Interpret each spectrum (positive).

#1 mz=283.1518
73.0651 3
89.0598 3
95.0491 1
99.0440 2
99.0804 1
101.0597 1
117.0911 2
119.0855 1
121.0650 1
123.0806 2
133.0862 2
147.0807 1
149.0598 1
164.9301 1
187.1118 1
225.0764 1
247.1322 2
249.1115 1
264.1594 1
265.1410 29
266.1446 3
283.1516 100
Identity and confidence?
Best ion formula, uncertain: C13H24NaO5+. A better scan would help confirm this. Eluted at 149 s.
Fragment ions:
  m/z 73.0651 C4H9O+
  m/z 89.0598 C4H9O2+ (loss of C9H15NaO3)
  m/z 95.0491 C6H7O+ (loss of C7H17NaO4)
  m/z 99.0440 C5H7O2+ (loss of C8H17NaO3)
  m/z 101.0597 C5H9O2+ (loss of C8H15NaO3)
  m/z 117.0911 C6H13O2+ (loss of C7H11NaO3)
  m/z 119.0855 C9H11+ (loss of C4H13NaO5)
  m/z 121.0650 C8H9O+ (loss of C5H15NaO4)
  m/z 123.0806 C8H11O+ (loss of C5H13NaO4)
  m/z 133.0862 C6H13O3+ (loss of C7H11NaO2)
  m/z 147.0807 C10H11O+ (loss of C3H13NaO4)
  m/z 265.1410 C13H22NaO4+ (loss of H2O)
  m/z 283.1516 precursor

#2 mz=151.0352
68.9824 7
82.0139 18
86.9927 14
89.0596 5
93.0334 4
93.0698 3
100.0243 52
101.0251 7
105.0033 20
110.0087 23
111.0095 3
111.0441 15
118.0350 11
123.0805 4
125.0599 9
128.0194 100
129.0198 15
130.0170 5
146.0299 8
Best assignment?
Probably not a sample metabolite as such: magnesium adduct ion, MgC5H7N2O2+. Eluted at 150 s.

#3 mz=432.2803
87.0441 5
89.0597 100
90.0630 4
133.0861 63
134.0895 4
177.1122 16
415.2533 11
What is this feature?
Likely Nonaethylene glycol, OCCOCCOCCOCCOCCOCCOCCOCCOCCO (C18H38O10, [M+NH4]+). Likely class: Organooxygen compounds. Eluted at 150 s.
Chance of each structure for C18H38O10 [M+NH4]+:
  Nonaethylene glycol, OCCOCCOCCOCCOCCOCCOCCOCCOCCO 88%
  other 12%
Fragment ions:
  m/z 87.0441 C4H7O2+
  m/z 89.0597 C4H9O2+
  m/z 133.0861 C6H13O3+
  m/z 177.1122 C8H17O4+
  m/z 415.2533 C18H39O10+ (loss of NH3)

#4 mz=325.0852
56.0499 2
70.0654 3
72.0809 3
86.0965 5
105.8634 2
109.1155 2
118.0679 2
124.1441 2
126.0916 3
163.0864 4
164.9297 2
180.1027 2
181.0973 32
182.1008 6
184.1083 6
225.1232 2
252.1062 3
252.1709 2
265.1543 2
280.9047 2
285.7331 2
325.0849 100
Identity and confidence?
Small ions: 163.0864 C9H11N2O+, 126.0916 C7H12NO+, 86.0965 C5H12N+, 72.0809 C4H10N+, 70.0654 C4H8N+, 56.0499 C3H6N+. Formula candidates: C14H17N2O5S+ (48% of fragment height). Eluted at 151 s.

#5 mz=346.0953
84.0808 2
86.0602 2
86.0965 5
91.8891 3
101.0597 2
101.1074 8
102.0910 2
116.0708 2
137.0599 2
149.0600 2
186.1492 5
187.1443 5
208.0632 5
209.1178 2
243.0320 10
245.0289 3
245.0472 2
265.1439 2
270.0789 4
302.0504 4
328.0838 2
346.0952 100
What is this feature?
Small ions: 137.0599 C8H9O2+, 116.0708 C5H10NO2+, 102.0910 C5H12NO+, 101.1074 C5H13N2+, 101.0597 C5H9O2+, 86.0965 C5H12N+, 86.0602 C4H8NO+, 84.0808 C5H10N+. Often a marker: 86.0965 (leucine or isoleucine immonium), 84.0808 (lysine or pipecolate immonium); isomers are possible. Eluted at 153 s.

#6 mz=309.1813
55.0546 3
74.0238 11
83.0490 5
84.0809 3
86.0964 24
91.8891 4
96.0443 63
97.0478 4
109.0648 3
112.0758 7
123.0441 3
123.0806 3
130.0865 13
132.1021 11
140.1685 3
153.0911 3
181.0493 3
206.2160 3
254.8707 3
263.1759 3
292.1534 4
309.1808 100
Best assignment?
Best ion formula, uncertain: C16H25N2O4+. Likely class: Carboxylic acids and derivatives. Eluted at 153 s.
Fragment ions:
  m/z 55.0546 C4H7+
  m/z 74.0238 C2H4NO2+
  m/z 83.0490 C5H7O+
  m/z 84.0809 C5H10N+
  m/z 86.0964 C5H12N+
  m/z 96.0443 C5H6NO+
  m/z 109.0648 C7H9O+
  m/z 112.0758 C6H10NO+ (loss of C10H15NO3)
  m/z 123.0441 C7H7O2+ (loss of C9H18N2O2)
  m/z 123.0806 C8H11O+ (loss of C8H14N2O3)
  m/z 130.0865 C6H12NO2+ (loss of C10H13NO2)
  m/z 132.1021 C6H14NO2+ (loss of C10H11NO2)
  m/z 153.0911 C9H13O2+ (loss of C7H12N2O2)
  m/z 181.0493 C9H9O4+ (loss of C7H16N2)
  m/z 263.1759 C15H23N2O2+ (loss of CH2O2)
  m/z 309.1808 precursor

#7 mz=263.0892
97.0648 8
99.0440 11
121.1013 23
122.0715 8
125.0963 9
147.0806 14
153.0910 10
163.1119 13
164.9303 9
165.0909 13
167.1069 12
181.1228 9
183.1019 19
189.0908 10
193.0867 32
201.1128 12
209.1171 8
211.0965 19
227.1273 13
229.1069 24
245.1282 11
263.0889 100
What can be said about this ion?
Likely formula C12H16O5 ([M+Na]+, ion C12H16NaO5+). Eluted at 154 s.
Fragment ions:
  m/z 97.0648 C6H9O+ (loss of C6H7NaO4)
  m/z 99.0440 C5H7O2+ (loss of C7H9NaO3)
  m/z 121.1013 C9H13+ (loss of C3H3NaO5)
  m/z 125.0963 C8H13O+ (loss of C4H3NaO4)
  m/z 147.0806 C10H11O+ (loss of C2H5NaO4)
  m/z 153.0910 C9H13O2+ (loss of C3H3NaO3)
  m/z 165.0909 C10H13O2+ (loss of C2H3NaO3)
  m/z 167.1069 C10H15O2+ (loss of C2HNaO3)
  m/z 183.1019 C10H15O3+ (loss of C2HNaO2)
  m/z 189.0908 C12H13O2+ (loss of H3NaO3)
  m/z 193.0867 C11H13O3+ (loss of CH3NaO2)
  m/z 211.0965 C11H15O4+ (loss of CHNaO)
  m/z 263.0889 precursor

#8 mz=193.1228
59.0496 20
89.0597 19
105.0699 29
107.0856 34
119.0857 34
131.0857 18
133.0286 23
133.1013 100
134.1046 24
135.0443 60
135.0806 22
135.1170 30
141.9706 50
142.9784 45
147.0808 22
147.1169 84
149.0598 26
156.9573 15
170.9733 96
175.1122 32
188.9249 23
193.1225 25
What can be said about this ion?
Likely formula C12H16O2 ([M+H]+, ion C12H17O2+). Eluted at 154 s.
Fragment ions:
  m/z 59.0496 C3H7O+ (loss of C9H10O)
  m/z 105.0699 C8H9+ (loss of C4H8O2)
  m/z 107.0856 C8H11+ (loss of C4H6O2)
  m/z 119.0857 C9H11+ (loss of C3H6O2)
  m/z 131.0857 C10H11+ (loss of C2H6O2)
  m/z 133.1013 C10H13+ (loss of C2H4O2)
  m/z 135.0443 C8H7O2+ (loss of C4H10)
  m/z 135.0806 C9H11O+ (loss of C3H6O)
  m/z 135.1170 C10H15+ (loss of C2H2O2)
  m/z 147.0808 C10H11O+ (loss of C2H6O)
  m/z 147.1169 C11H15+ (loss of CH2O2)
  m/z 149.0598 C9H9O2+ (loss of C3H8)
  m/z 175.1122 C12H15O+ (loss of H2O)
  m/z 193.1225 precursor

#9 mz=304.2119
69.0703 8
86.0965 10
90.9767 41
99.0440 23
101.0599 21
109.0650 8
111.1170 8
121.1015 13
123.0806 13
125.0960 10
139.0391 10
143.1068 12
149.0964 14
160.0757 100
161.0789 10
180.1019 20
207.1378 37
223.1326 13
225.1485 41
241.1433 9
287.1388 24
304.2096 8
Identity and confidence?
Best ion formula, uncertain: C15H30NO5+. A better scan would help confirm this. Eluted at 154 s.
Fragment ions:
  m/z 69.0703 C5H9+
  m/z 99.0440 C5H7O2+
  m/z 101.0599 C5H9O2+
  m/z 109.0650 C7H9O+ (loss of C8H21NO4)
  m/z 111.1170 C8H15+ (loss of C7H15NO5)
  m/z 121.1015 C9H13+ (loss of C6H17NO5)
  m/z 123.0806 C8H11O+ (loss of C7H19NO4)
  m/z 125.0960 C8H13O+ (loss of C7H17NO4)
  m/z 139.0391 C7H7O3+ (loss of C8H23NO2)
  m/z 143.1068 C8H15O2+ (loss of C7H15NO3)
  m/z 149.0964 C10H13O+ (loss of C5H17NO4)
  m/z 160.0757 C10H10NO+ (loss of C5H20O4)
  m/z 207.1378 C13H19O2+ (loss of C2H11NO3)
  m/z 223.1326 C13H19O3+ (loss of C2H11NO2)
  m/z 225.1485 C13H21O3+ (loss of C2H9NO2)
  m/z 241.1433 C13H21O4+ (loss of C2H9NO)
  m/z 304.2096 precursor

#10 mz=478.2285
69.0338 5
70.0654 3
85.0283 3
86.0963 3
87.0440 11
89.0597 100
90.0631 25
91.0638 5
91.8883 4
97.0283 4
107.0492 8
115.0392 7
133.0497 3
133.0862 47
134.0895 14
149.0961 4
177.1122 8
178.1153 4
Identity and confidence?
Tentatively CC(CCc1ccc(O)cc1)OC1OC(COC2OCC(O)(CO)C2O)C(O)C(O)C1O or a related isomer (C21H32O11, [M+NH4]+). Eluted at 154 s.
Chance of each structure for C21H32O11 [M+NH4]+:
  CC(CCc1ccc(O)cc1)OC1OC(COC2OCC(O)(CO)C2O)C(O)C(O)C1O 20%
  other 80%
Fragment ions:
  m/z 69.0338 C4H5O+
  m/z 87.0440 C4H7O2+
  m/z 89.0597 C4H9O2+
  m/z 107.0492 C7H7O+
  m/z 115.0392 C5H7O3+
  m/z 133.0862 C6H13O3+
  m/z 177.1122 C8H17O4+

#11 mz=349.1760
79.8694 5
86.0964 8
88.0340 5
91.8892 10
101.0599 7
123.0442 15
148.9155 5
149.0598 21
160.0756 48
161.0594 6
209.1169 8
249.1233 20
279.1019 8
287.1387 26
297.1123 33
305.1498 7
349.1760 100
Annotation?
Likely formula C18H24N2O5 ([M+H]+, ion C18H25N2O5+). Eluted at 154 s.
Fragment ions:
  m/z 86.0964 C5H12N+
  m/z 101.0599 C5H9O2+
  m/z 123.0442 C7H7O2+
  m/z 149.0598 C9H9O2+
  m/z 160.0756 C10H10NO+ (loss of C8H15NO4)
  m/z 161.0594 C10H9O2+ (loss of C8H16N2O3)
  m/z 209.1169 C12H17O3+ (loss of C6H8N2O2)
  m/z 249.1233 C13H17N2O3+ (loss of C5H8O2)
  m/z 287.1387 C16H19N2O3+ (loss of C2H6O2)
  m/z 305.1498 C16H21N2O4+ (loss of C2H4O)
  m/z 349.1760 precursor

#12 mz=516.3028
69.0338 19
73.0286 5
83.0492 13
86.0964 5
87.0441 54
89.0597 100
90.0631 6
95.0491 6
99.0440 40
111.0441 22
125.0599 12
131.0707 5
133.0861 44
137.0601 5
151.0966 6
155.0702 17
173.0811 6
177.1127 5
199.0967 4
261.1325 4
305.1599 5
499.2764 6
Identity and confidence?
Best ion formula, uncertain: C22H46NO12+. Eluted at 155 s.
Chance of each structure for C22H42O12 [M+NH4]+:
  OCCOCCOCCOCCOC1COC2C(OCCOCCOCCOCCO)COC12 28%
  O=C(CCCCC(=O)OCCOCCOCCOCCO)OCCOCCOCCOCCO 6%
  OCCOCCOCCOCCOCCOC1COC2C(OCCOCCOCCO)COC12 (in silico) 3%
  other 63%
Fragment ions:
  m/z 69.0338 C4H5O+
  m/z 73.0286 C3H5O2+
  m/z 83.0492 C5H7O+
  m/z 87.0441 C4H7O2+
  m/z 89.0597 C4H9O2+
  m/z 95.0491 C6H7O+
  m/z 99.0440 C5H7O2+
  m/z 111.0441 C6H7O2+
  m/z 125.0599 C7H9O2+
  m/z 131.0707 C6H11O3+
  m/z 133.0861 C6H13O3+
  m/z 137.0601 C8H9O2+
  m/z 151.0966 C6H15O4+
  m/z 155.0702 C8H11O3+
  m/z 173.0811 C8H13O4+
  m/z 177.1127 C8H17O4+
  m/z 199.0967 C10H15O4+
  m/z 261.1325 C12H21O6+
  m/z 499.2764 C22H43O12+ (loss of NH3)

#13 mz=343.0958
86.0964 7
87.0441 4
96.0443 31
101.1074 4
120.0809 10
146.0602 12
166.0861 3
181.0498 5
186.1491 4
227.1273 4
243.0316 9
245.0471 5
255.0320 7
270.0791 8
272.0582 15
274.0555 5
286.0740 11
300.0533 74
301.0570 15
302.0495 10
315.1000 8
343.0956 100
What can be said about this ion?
Precursor loses CO to 315.1000. Small ions: 120.0809 C8H10N+, 101.1074 C5H13N2+, 96.0443 C5H6NO+, 87.0441 C4H7O2+, 86.0964 C5H12N+. Formula candidates: C14H19N2O6S+ (74% of fragment height). Eluted at 155 s.

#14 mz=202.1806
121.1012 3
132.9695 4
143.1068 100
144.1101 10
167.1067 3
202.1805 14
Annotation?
Likely formula C11H24NO2 ([M]+, ion C11H24NO2+). Likely class: Organonitrogen compounds. Eluted at 156 s.
Chance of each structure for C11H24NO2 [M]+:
  Hexanoylcholine, CCCCCC(=O)OCC[N+](C)(C)C 18%
  2-(2,3-dimethylbutanoyloxy)ethyl-trimethylazanium, CC(C)C(C)C(=O)OCC[N+](C)(C)C 4%
  other 78%
Fragment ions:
  m/z 143.1068 C8H15O2+ (loss of C3H9N)
  m/z 202.1805 precursor

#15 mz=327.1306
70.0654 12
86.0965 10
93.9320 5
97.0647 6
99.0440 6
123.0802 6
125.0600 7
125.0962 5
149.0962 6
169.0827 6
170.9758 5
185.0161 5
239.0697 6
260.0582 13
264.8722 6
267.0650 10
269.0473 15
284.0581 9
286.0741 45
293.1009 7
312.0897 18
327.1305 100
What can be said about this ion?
Ion formula C16H20N2NaO4+; adduct and structure open. This ion alone may not settle the call. Eluted at 156 s.

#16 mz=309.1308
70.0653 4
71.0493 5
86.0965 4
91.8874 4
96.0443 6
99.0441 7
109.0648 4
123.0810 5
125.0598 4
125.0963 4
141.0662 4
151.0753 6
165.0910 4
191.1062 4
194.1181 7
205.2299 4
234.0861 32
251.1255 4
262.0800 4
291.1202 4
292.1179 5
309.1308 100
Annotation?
Precursor loses H2O to 291.1202. Formula candidates: C12H17N6O4+ (73% of fragment height). Top candidate: [M+H]+ of C12H16N6O4. If C12H17N6O4+: peaks explained: 291.1202 C12H15N6O3+, 251.1255 C10H15N6O2+, 141.0662 C6H9N2O2+, 125.0963 C8H13O+, 125.0598 C7H9O2+, 123.0810 C8H11O+, 109.0648 C7H9O+, 99.0441 C5H7O2+, 96.0443 C5H6NO+, 86.0965 C5H12N+, 71.0493 C4H7O+, 70.0653 C4H8N+. Eluted at 157 s.

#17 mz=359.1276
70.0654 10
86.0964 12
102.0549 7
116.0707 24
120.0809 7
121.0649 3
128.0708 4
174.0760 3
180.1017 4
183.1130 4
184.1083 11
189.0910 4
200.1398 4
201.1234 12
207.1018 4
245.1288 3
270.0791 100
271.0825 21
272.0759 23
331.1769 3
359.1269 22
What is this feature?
Best ion formula, uncertain: C18H20ClN4O2+. A better scan would help confirm this. Eluted at 157 s.
Fragment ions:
  m/z 70.0654 C4H8N+
  m/z 86.0964 C5H12N+
  m/z 102.0549 C4H8NO2+
  m/z 116.0707 C5H10NO2+
  m/z 120.0809 C8H10N+
  m/z 183.1130 C9H15N2O2+ (loss of C9H5ClN2)
  m/z 184.1083 C8H14N3O2+ (loss of C10H6ClN)
  m/z 270.0791 C15H13ClN3+ (loss of C3H7NO2)
  m/z 359.1269 precursor

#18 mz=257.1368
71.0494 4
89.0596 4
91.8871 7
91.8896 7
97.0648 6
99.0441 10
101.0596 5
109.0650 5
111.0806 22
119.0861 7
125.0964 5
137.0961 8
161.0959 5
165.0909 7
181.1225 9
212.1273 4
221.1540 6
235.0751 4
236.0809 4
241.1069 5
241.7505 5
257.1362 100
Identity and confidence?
Small ions: 137.0961 C9H13O+, 125.0964 C8H13O+, 111.0806 C7H11O+, 109.0650 C7H9O+, 101.0596 C5H9O2+, 99.0441 C5H7O2+, 97.0648 C6H9O+, 89.0596 C4H9O2+, 71.0494 C4H7O+. Often a marker: 89.0596 (polyethylene glycol unit); isomers are possible. Eluted at 157 s.

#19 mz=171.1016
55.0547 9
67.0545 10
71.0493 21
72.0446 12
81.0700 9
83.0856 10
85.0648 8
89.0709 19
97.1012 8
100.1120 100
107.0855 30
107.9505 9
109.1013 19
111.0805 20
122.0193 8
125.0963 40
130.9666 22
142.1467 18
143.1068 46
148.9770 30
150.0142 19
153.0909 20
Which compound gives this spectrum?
Likely formula C9H14O3 ([M+H]+, ion C9H15O3+). Eluted at 158 s.

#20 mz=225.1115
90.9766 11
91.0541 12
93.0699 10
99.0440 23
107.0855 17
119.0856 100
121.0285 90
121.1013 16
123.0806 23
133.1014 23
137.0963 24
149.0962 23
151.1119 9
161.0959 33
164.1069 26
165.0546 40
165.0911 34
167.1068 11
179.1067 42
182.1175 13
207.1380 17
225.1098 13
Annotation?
Likely formula C12H16O4 ([M+H]+, ion C12H17O4+). Eluted at 159 s.
Fragment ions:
  m/z 91.0541 C7H7+ (loss of C5H10O4)
  m/z 93.0699 C7H9+ (loss of C5H8O4)
  m/z 99.0440 C5H7O2+ (loss of C7H10O2)
  m/z 107.0855 C8H11+ (loss of C4H6O4)
  m/z 119.0856 C9H11+ (loss of C3H6O4)
  m/z 121.0285 C7H5O2+ (loss of C5H12O2)
  m/z 121.1013 C9H13+ (loss of C3H4O4)
  m/z 123.0806 C8H11O+ (loss of C4H6O3)
  m/z 133.1014 C10H13+ (loss of C2H4O4)
  m/z 137.0963 C9H13O+ (loss of C3H4O3)
  m/z 149.0962 C10H13O+ (loss of C2H4O3)
  m/z 151.1119 C10H15O+ (loss of C2H2O3)
  m/z 161.0959 C11H13O+ (loss of CH2O2 + H2O)
  m/z 165.0546 C9H9O3+ (loss of C3H8O)
  m/z 165.0911 C10H13O2+ (loss of C2H4O2)
  m/z 167.1068 C10H15O2+ (loss of C2H2O2)
  m/z 179.1067 C11H15O2+ (loss of CH2O2)
  m/z 225.1098 precursor

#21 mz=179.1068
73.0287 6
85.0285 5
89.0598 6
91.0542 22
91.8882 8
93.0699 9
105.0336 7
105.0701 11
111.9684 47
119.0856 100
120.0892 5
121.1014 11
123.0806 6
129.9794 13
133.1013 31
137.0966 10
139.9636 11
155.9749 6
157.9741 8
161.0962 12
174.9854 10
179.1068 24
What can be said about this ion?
Likely formula C11H14O2 ([M+H]+, ion C11H15O2+). Eluted at 160 s.
Fragment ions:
  m/z 73.0287 C3H5O2+ (loss of C8H10)
  m/z 85.0285 C4H5O2+ (loss of C7H10)
  m/z 91.0542 C7H7+ (loss of C4H8O2)
  m/z 93.0699 C7H9+ (loss of C4H6O2)
  m/z 105.0336 C7H5O+ (loss of C4H10O)
  m/z 105.0701 C8H9+ (loss of C3H6O2)
  m/z 119.0856 C9H11+ (loss of C2H4O2)
  m/z 121.1014 C9H13+ (loss of C2H2O2)
  m/z 123.0806 C8H11O+ (loss of C3H4O)
  m/z 133.1013 C10H13+ (loss of CH2O2)
  m/z 137.0966 C9H13O+ (loss of C2H2O)
  m/z 161.0962 C11H13O+ (loss of H2O)
  m/z 179.1068 precursor

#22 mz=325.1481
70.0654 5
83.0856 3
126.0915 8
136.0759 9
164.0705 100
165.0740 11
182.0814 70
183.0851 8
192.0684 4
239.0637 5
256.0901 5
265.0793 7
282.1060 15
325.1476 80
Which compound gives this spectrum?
Small ions: 136.0759 C8H10NO+, 126.0915 C7H12NO+, 70.0654 C4H8N+. Formula candidates: C12H22N4NaO5+ (89% of fragment height). Eluted at 161 s.

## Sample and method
Organism or sample type: Homo sapiens
Acquired on: Q Exactive
Clinical group: schizophrenia
Method: positive mode, Q Exactive
Material: stool
Data set: Schizophrenia and aging study
Repository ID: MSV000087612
